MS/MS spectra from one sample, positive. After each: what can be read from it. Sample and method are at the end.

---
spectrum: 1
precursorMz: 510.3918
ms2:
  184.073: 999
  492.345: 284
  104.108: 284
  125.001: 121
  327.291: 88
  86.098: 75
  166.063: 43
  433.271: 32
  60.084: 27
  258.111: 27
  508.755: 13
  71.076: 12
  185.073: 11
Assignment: Probably LPC O-18:0, C26H56NO6P, as [M+H]+. Confidence 0.74. Observed at 8.6 min.
Peaks: 86.098 C5H12N+; 104.108 C5H14NO+; 125.001 C2H6O4P+; 166.063 C5H13NO3P+; 184.073 C5H15NO4P+; 327.291 C20H39O3+ loss of C6H18NO3P

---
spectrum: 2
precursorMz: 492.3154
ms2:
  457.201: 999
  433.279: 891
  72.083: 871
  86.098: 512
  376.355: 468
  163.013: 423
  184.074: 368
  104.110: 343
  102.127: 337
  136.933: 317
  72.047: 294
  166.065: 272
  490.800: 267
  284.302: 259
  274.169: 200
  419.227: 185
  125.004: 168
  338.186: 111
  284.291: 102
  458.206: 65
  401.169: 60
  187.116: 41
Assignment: By mass alone: 102.127 C6H16N+, 86.098 C5H12N+. Formula: undetermined. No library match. Observed at 8.6 min.

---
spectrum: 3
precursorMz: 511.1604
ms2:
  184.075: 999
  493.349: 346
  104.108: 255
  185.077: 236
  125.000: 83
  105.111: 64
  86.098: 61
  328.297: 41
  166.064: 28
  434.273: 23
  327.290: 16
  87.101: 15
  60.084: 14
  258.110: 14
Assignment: By mass alone: 104.108 C5H14NO+, 86.098 C5H12N+. Possible markers: 104.108 (choline). Formula: undetermined. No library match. Observed at 8.6 min.

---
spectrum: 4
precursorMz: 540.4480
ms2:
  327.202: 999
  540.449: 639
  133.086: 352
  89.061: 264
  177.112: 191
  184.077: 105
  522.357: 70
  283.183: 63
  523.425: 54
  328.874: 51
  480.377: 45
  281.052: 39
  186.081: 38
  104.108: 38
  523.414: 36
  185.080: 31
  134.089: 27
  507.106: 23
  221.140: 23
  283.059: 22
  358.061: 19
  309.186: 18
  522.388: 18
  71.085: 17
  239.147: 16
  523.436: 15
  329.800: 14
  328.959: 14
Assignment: Ion C28H62NO8+, likely [M+NH4]+ of C28H58O8; structure open. Confidence 0.84. Observed at 8.6 min.
Peaks: 327.202 C14H31O8+; 523.425 C28H59O8+ loss of NH3; 540.449 precursor
Ranked candidates for C28H58O8 [M+NH4]+: CCCCCCCCCCCCCCOCCOCCOCCOCCOCCOCCOCCO (0.26); CCCCCCCCCCCCC(C)OCCOCCOCCOCCOCCOCCOCCO (in silico) (0.06); something else (0.68)

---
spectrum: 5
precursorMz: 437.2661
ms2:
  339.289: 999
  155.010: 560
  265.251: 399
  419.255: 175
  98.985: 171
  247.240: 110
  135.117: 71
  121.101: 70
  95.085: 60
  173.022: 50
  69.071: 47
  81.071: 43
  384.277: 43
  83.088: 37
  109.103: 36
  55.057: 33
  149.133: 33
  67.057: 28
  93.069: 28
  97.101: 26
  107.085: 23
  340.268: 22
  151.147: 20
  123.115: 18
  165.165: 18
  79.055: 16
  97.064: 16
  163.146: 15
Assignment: Ion formula probably C21H42O7P+. This ion alone may not settle the call. Confidence 0.88. Observed at 8.6 min.
Peaks: 69.071 C5H9+; 81.071 C6H9+; 95.085 C7H11+; 98.985 H4O4P+; 121.101 C9H13+; 135.117 C10H15+; 155.010 C3H8O5P+; 173.022 C3H10O6P+; 339.289 C21H39O3+ loss of H3PO4; 419.255 C21H40O6P+ loss of H2O

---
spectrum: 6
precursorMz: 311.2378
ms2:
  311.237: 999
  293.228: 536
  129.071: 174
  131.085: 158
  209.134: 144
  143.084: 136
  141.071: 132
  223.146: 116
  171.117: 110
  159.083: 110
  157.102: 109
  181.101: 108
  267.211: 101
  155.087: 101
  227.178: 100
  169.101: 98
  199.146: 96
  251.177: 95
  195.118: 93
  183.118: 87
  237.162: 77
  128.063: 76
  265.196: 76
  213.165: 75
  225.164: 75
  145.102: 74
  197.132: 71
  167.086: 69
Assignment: Ion formula probably C22H31O+. Confidence 0.53. Observed at 8.7 min.
Peaks: 129.071 C10H9+ loss of C12H22O; 131.085 C10H11+ loss of C12H20O; 141.071 C11H9+ loss of C11H22O; 145.102 C11H13+ loss of C11H18O; 155.087 C12H11+ loss of C10H20O; 157.102 C12H13+ loss of C10H18O; 167.086 C13H11+ loss of C9H20O; 169.101 C13H13+ loss of C9H18O; 171.117 C13H15+ loss of C9H16O; 181.101 C14H13+ loss of C8H18O; 183.118 C14H15+ loss of C8H16O; 195.118 C15H15+ loss of C7H16O; 197.132 C15H17+ loss of C7H14O; 209.134 C16H17+ loss of C6H14O; 213.165 C16H21+ loss of C6H10O; 225.164 C17H21+ loss of C5H10O; 265.196 C20H25+ loss of C2H6O; 267.211 C20H27+ loss of C2H4O; 293.228 C22H29+ loss of H2O; 311.237 precursor

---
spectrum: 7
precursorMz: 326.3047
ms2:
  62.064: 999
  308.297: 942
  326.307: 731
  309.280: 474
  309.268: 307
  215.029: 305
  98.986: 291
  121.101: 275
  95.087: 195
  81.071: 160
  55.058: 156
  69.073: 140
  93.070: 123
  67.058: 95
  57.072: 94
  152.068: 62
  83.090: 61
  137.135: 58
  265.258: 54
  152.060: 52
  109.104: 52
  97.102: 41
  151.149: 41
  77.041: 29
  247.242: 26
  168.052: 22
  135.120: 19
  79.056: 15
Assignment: The ion is C20H40NO2+. Observed at 8.7 min.

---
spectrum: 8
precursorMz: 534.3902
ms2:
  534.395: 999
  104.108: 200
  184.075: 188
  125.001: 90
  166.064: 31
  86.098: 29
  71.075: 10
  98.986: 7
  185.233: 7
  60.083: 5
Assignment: Ion C28H57NO6P+, likely [M+H]+ of C28H56NO6P; structure open. Confidence 0.95. Observed at 8.7 min.
Peaks: 86.098 C5H12N+; 104.108 C5H14NO+; 125.001 C2H6O4P+; 534.395 precursor

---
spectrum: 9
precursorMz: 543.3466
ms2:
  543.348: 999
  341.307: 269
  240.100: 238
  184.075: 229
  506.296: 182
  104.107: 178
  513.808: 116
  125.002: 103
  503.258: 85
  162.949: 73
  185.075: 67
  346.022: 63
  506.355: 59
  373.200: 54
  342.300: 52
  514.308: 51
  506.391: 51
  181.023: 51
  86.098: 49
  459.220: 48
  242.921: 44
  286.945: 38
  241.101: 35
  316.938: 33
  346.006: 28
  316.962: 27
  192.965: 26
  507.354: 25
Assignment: By mass alone: 104.107 C5H14NO+, 86.098 C5H12N+. Possible markers: 104.107 (choline). Formula: undetermined. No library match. Observed at 8.7 min.

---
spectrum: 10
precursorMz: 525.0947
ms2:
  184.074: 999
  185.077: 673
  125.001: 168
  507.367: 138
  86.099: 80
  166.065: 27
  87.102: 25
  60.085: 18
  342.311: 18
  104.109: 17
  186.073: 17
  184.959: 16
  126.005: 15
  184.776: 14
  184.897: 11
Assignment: Formula candidates: C19H22N2NaO14+ (66% of fragment height). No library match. Observed at 8.7 min.

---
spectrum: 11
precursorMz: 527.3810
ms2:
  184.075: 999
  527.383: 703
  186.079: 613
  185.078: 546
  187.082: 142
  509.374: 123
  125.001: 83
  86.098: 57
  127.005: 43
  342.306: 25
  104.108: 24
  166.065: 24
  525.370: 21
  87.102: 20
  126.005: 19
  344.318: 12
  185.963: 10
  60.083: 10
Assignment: Losses from the precursor: H2O to 509.374. By mass alone: 86.098 C5H12N+. Formula candidates: C25H56N2O7P+ (86% of fragment height); C30H52N2NaO4+ (93% of fragment height). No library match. Observed at 8.8 min.

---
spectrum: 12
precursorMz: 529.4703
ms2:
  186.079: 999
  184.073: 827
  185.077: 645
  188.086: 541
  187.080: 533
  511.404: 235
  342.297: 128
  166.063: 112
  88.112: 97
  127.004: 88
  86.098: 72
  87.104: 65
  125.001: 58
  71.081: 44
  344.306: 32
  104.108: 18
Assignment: By mass alone: 88.112 C5H14N+, 86.098 C5H12N+. Formula: undetermined. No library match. Observed at 8.8 min.

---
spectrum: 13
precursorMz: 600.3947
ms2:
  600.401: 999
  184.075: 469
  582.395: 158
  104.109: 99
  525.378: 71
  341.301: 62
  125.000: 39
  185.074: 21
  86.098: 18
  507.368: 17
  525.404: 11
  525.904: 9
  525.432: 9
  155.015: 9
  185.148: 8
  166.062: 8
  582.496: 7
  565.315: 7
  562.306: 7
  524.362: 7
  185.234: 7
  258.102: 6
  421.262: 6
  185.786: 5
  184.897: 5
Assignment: Tentatively the lipid LPC 24:4 (C32H58NO7P, [M+H]+). Confidence 0.68. Observed at 8.8 min.
Peaks: 104.109 C5H14NO+; 125.000 C2H6O4P+; 582.395 C32H57NO6P+ loss of H2O; 600.401 precursor

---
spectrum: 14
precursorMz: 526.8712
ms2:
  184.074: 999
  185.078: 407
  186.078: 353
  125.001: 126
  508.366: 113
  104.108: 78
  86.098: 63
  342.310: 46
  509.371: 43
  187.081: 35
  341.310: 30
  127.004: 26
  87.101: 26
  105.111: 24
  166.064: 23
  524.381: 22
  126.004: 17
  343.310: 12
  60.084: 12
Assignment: By mass alone: 104.108 C5H14NO+, 86.098 C5H12N+. Formula: undetermined. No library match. Observed at 8.8 min.

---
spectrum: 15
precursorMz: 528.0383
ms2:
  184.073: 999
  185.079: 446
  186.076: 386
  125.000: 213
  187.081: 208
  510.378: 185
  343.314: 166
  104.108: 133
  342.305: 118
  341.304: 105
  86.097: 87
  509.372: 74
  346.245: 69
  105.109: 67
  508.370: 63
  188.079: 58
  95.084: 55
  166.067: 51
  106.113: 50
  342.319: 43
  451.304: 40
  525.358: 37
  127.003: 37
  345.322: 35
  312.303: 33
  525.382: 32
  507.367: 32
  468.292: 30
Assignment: By mass alone: 104.108 C5H14NO+, 86.097 C5H12N+. Formula: undetermined. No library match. Observed at 8.8 min.

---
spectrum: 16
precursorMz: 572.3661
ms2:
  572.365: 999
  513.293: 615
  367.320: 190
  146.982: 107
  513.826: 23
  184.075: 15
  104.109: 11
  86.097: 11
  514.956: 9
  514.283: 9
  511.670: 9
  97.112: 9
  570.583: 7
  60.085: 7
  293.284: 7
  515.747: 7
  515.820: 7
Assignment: Losses from the precursor: C3H9N to 513.293. Formula candidates: C28H56NNaO7P+ (66% of fragment height). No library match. Observed at 8.8 min.

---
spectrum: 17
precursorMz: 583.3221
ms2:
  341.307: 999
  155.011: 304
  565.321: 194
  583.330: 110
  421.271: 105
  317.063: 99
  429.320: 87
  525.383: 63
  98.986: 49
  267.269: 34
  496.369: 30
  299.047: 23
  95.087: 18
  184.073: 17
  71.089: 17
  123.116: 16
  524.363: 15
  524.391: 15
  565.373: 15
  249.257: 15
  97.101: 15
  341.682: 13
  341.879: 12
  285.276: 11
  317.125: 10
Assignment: Probably LPI 18:0, C27H53O12P, as [M+H-H2O]+. Confidence 0.76. Observed at 8.8 min.
Peaks: 98.986 H4O4P+; 155.011 C3H8O5P+; 341.307 C21H41O3+; 421.271 C21H42O6P+ loss of C6H10O5; 429.320 C24H45O6+ loss of C3H7O5P; 565.321 C27H50O10P+ loss of H2O; 583.330 precursor

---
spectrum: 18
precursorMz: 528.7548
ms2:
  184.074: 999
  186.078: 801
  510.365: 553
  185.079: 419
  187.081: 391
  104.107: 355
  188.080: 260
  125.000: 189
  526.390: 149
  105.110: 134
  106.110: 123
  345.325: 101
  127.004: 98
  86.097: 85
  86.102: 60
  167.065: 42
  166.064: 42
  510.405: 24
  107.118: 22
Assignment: By mass alone: 104.107 C5H14NO+, 86.097 C5H12N+. Possible markers: 104.107 (choline). Formula: undetermined. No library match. Observed at 8.9 min.

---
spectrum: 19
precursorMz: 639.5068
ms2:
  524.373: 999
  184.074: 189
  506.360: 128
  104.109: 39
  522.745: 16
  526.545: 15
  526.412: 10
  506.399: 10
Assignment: Tentatively the lipid PC O-25:0 (C33H68NO7P, [M+NH4]+). Confidence 0.68. Observed at 8.9 min.
Peaks: 184.074 C5H15NO4P+; 524.373 C26H55NO7P+ loss of C7H17N

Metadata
Organism: Homo sapiens
Mass spectrometer: Q-Tof Premier
Study design: Serum metabolomics of human samples analysed by LC-MS on a Q-Tof Premier.
Method: Q-Tof Premier
Material: serum
Data set: serum metabolomics
